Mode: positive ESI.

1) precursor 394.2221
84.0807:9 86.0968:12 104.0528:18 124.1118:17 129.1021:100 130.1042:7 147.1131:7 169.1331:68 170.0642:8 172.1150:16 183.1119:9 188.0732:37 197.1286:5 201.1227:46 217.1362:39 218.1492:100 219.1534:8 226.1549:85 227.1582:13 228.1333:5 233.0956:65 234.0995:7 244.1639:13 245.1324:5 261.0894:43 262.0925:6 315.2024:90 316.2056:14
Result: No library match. No confident formula. Low-mass fragments fit 147.1131 C6H15N2O2+, 124.1118 C8H14N+, 86.0968 C5H12N+, 84.0807 C5H10N+. Retention 174 s.

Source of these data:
Species: Homo sapiens
Acquired on: maXis
Extract: methanol-water (4:1)
Clinical group: healthy
Material: breast milk
Method: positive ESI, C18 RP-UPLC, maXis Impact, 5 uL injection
Tags: breast milk, GNPS, SEED CMI
Repository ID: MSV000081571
